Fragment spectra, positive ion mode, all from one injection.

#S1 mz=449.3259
95.086 29 C7H11+
107.086 25 C8H11+
133.101 25 C10H13+
135.118 33 C10H15+
147.117 27 C11H15+
161.134 27
185.130 26
199.146 28
207.136 29
221.155 27
231.141 29
235.168 36 C15H23O2+
245.154 51 C16H21O2+
357.314 33 C25H41O+ (loss of C2H4O4)
375.322 51
385.309 100 C26H41O2+ (loss of CH2O2 + H2O)
386.314 26
403.320 25 C26H43O3+ (loss of CH2O2)
Interpretation: Ion formula probably C27H45O5+. Observed at 405 s.

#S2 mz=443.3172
131.085 66 C10H11+
133.101 66 C10H13+
147.116 100 C11H15+
157.101 41 C12H13+
159.080 44 C11H11O+
159.115 55
161.097 48 C11H13O+
161.132 43 C12H17+
171.117 52 C13H15+
175.112 99 C12H15O+
183.116 46 C14H15+
189.163 42 C14H21+
191.109 55
195.116 46 C15H15+
197.132 42 C15H17+
215.142 48 C15H19O+
253.160 50 C18H21O+
315.231 54 C21H31O2+
Interpretation: Ion formula probably C28H43O4+. A better scan would help confirm this. Observed at 412 s.

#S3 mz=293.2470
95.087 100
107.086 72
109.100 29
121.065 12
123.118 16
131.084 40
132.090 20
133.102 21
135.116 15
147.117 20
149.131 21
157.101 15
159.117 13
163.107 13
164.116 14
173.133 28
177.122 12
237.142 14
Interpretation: Ion formula probably C19H33O2+. A better scan would help confirm this. Observed at 414 s.

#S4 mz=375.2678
105.071 33 C8H9+
107.086 17 C8H11+
119.085 41 C9H11+
121.102 22 C9H13+
133.101 19 C10H13+
142.076 27
143.086 30 C11H11+
145.100 40 C11H13+
157.101 100 C12H13+
158.105 17
159.116 61 C12H15+
171.118 28
173.133 17 C13H17+
181.101 19 C14H13+
183.117 22 C14H15+
195.117 21 C15H15+
197.132 27 C15H17+
223.146 18
Interpretation: Ion formula probably C27H35O+. A better scan would help confirm this. Observed at 416 s.
Possible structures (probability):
3-hydroxy-10'-apo-alpha-carotenal, CC(C=CC=O)=CC=CC=C(C)C=CC=C(C)C=CC1C(C)=CC(O)CC1(C)C as [M+H-H2O]+: 0.08
CC(C=CC=O)=CC=CC=C(C)C=CC=C(C)C=CC1C(C)=CC=CC1(C)C as [M+H]+ (in silico): 0.05
something else: 0.87

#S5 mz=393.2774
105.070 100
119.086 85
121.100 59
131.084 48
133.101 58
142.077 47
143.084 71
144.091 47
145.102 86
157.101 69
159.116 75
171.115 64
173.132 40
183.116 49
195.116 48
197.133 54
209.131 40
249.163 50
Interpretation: Small ions: 173.132 C13H17+, 159.116 C12H15+, 157.101 C12H13+, 145.102 C11H13+, 133.101 C10H13+, 121.100 C9H13+, 119.086 C9H11+, 105.070 C8H9+. Formula candidates: C19H41N2O4S+ (score 0.09, explains 67%). Observed at 417 s.

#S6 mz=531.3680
95.086 20 C7H11+
119.084 16
121.101 27 C9H13+
127.111 100 C8H15O+
133.102 17
145.101 18 C11H13+
159.118 28
161.132 16 C12H17+
175.150 17
209.133 21 C16H17+
213.162 22 C16H21+
227.130 17
237.161 32
278.199 24
405.310 44
423.324 28 C29H43O2+
435.327 17 C30H43O2+ (loss of C2H8O4)
436.327 16
Interpretation: Ion formula probably C32H51O6+. Observed at 418 s.

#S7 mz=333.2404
95.086 17 C7H11+
107.085 38 C8H11+
119.086 14 C9H11+
121.101 34 C9H13+
123.117 17 C9H15+
135.116 22
147.117 38 C11H15+
149.131 100
150.136 20
163.147 20
173.099 13
177.088 17
185.131 11 C14H17+
191.106 34 C12H15O2+
199.148 25 C15H19+
219.212 15
227.148 14
315.232 11 C21H31O2+ (loss of H2O)
Interpretation: Ion formula probably C21H33O3+. A better scan would help confirm this. Observed at 419 s.
Possible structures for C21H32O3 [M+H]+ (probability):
Demethylincisterol A3, CC(C)C(C)C=CC(C)C1CCC2C3=CC(=O)OC3(O)CCC21C: 0.15
Camphosterol A, CC(C=CC(C)C1CCC2C3=CC(=O)OC3CCC21C)C(C)CO: 0.03
something else: 0.82

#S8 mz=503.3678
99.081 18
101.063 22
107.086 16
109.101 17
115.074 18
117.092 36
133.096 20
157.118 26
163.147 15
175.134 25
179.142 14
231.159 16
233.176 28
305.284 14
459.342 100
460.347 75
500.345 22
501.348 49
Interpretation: Small ions: 133.096 C5H13N2O2+, 109.101 C8H13+, 99.081 C6H11O+. Observed at 422 s.

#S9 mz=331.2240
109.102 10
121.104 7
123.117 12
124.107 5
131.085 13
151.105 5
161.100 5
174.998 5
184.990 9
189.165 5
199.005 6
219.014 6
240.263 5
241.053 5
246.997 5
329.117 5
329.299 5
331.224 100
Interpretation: Ion formula C19H32NaO3+; adduct and structure open. Another ion of the same compound would help confirm this. Observed at 423 s.

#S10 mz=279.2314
95.086 100 C7H11+
96.088 6
105.071 11 C8H9+
107.087 15
109.102 72 C8H13+
119.085 7 C9H11+
121.101 18 C9H13+
123.116 36 C9H15+
131.084 12 C10H11+
133.101 6 C10H13+
135.080 6 C9H11O+
135.117 11 C10H15+
145.102 15 C11H13+
149.134 9
159.117 9
209.152 6
224.126 6
279.233 8 precursor
Interpretation: Ion formula C18H31O2+; adduct and structure open. A better scan would help confirm this. Observed at 424 s.

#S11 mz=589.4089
409.346 100 C29H45O+
410.350 37
411.356 5
532.271 18
Interpretation: Ion formula probably C35H57O7+. Observed at 432 s.

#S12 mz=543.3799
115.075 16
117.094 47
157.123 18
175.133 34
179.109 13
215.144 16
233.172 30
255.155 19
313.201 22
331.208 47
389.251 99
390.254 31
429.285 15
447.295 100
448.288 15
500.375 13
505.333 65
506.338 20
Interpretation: Neutral losses: HNCO to 500.375. Small ions: 157.123 C9H17O2+. Observed at 435 s.

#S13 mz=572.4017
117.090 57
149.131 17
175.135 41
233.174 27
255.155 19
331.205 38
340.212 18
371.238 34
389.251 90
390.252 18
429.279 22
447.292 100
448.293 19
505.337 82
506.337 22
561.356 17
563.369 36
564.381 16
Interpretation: No confident match or formula. Observed at 448 s.

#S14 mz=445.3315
107.086 36
121.100 22
133.102 33 C10H13+
135.116 23 C10H15+
145.100 29 C11H13+
147.118 19
159.114 24
183.117 21 C14H15+
187.149 20 C14H19+
189.091 100 C12H13O2+
191.106 26 C12H15O2+
239.179 32 C18H23+
257.189 36 C18H25O+
267.174 31
285.185 25 C19H25O2+
353.283 20 C25H37O+ (loss of C3H8O3)
409.309 54 C28H41O2+ (loss of 2 H2O)
427.322 23 C28H43O3+ (loss of H2O)
Interpretation: Ion C28H45O4+, likely [M+H]+ of C28H44O4; structure open. Observed at 449 s.

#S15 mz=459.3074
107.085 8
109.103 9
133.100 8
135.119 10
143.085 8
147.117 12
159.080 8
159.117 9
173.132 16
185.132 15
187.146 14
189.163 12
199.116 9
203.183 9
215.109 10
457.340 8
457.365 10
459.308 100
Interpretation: Ion formula probably C28H43O5+. A better scan would help confirm this. Observed at 450 s.

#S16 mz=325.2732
95.087 29
107.087 33
109.102 39 C8H13+
111.044 100 C6H7O2+
116.064 13
121.067 13
121.099 13
123.115 17
131.085 14 C10H11+
133.099 14
135.084 11
135.118 27
145.100 11
147.116 18
149.096 34 C10H13O+
149.128 11
167.107 19 C10H15O2+
173.133 16 C13H17+
Interpretation: Ion formula probably C20H37O3+. Observed at 451 s.

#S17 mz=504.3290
145.102 4
162.127 4 C11H16N+
163.112 6 C11H15O+
190.124 18
191.123 5
208.135 8
216.099 6 C11H15NNaO2+
236.129 37 C13H18NO3+
254.138 31 C13H20NO4+
255.143 5
303.155 6 C16H24NaO4+
305.171 10 C16H26NaO4+
332.184 18 C17H27NNaO4+
388.248 7
392.204 15 C19H31NNaO6+
444.306 48 C25H43NNaO4+ (loss of C2H4O2)
445.309 12
504.330 100 precursor
Interpretation: Ion formula probably C27H47NNaO6+. Observed at 457 s.

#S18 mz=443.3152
107.086 47 C8H11+
109.101 39 C8H13+
119.085 38 C9H11+
133.101 56 C10H13+
145.101 48 C11H13+
149.132 47 C11H17+
173.096 55 C12H13O+
173.132 40 C13H17+
175.111 59 C12H15O+
187.148 42 C14H19+
191.105 57
221.118 45 C13H17O3+
245.153 81 C16H21O2+
287.198 51
405.349 38
409.345 54
427.352 43
443.315 100 precursor
Interpretation: Ion formula probably C28H43O4+. Observed at 458 s.

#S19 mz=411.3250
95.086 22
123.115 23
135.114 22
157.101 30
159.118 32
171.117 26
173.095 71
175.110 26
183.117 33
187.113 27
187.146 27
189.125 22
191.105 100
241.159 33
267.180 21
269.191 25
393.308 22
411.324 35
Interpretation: Ion formula probably C28H43O2+. Observed at 468 s.

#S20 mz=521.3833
107.087 5
135.115 5
137.135 5
149.132 7 C11H17+
159.119 6
161.131 5
168.064 5
189.089 5
203.108 5
207.098 7
208.062 5
285.187 6
301.290 8 C22H37+
397.348 6 C28H45O+
401.340 7 C27H45O2+
425.346 16
443.351 100 C29H47O3+ (loss of C2H6O3)
444.355 36
Interpretation: Ion C31H53O6+, likely [M+H]+ of C31H52O6; structure open. Observed at 477 s.
Possible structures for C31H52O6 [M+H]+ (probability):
CC(=O)OC1CC(C)C(O)(CCC2=CC(=O)OC2)C2(CCCC(C)CCC(C)C)C(O)CCC(C)(C)C12: 0.17
something else: 0.83

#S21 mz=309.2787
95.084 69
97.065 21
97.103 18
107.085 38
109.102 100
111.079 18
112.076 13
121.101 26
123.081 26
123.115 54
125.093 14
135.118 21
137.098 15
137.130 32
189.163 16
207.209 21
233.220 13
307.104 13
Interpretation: Ion formula C20H37O2+; adduct and structure open. Observed at 478 s.

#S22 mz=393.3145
109.102 22 C8H13+
157.102 43
159.116 21
195.117 29 C15H15+
196.120 17
197.133 19 C15H17+
199.145 16
207.113 19
208.124 20 C16H16+•
209.131 43
223.147 36 C17H19+
235.148 48 C18H19+
236.152 18
249.165 100 C19H21+
250.169 46
251.178 46 C19H23+
252.186 17 C19H24+•
375.304 84 C28H39+ (loss of H2O)
Interpretation: Ion formula probably C28H41O+. Observed at 479 s.

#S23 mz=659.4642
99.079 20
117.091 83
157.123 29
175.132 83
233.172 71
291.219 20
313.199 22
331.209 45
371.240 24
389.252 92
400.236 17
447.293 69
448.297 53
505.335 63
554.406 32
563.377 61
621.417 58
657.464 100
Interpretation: Small ions: 157.123 C9H17O2+, 117.091 C6H13O2+. Observed at 482 s.

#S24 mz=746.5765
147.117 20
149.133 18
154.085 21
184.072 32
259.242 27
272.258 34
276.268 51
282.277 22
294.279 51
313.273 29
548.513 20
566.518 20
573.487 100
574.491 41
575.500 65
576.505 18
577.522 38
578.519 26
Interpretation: Small ions: 147.117 C11H15+. Observed at 485 s.

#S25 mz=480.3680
95.087 8
97.067 7
121.104 6
123.046 9
135.117 6 C10H15+
140.070 96 C7H10NO2+
141.056 7
141.075 11
165.092 7
168.066 100 C8H10NO3+
169.067 5
175.147 8 C13H19+
187.152 7
199.148 8 C15H19+
201.160 7
205.193 6
211.099 5
211.147 6 C16H19+
Interpretation: Ion formula probably C28H50NO5+. Observed at 488 s.

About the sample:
Sample origin: Atta texana
Mass spectrometer: maXis
Study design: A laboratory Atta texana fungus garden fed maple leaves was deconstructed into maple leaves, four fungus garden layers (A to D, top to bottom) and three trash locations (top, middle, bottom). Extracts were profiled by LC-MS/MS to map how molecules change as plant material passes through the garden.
Sample: method: C18 reversed phase LC, maXis Q-TOF, ESI positive; setting: fungus garden layer A; material: fungus garden; extract: dichloromethane-methanol (2:1)
Dataset: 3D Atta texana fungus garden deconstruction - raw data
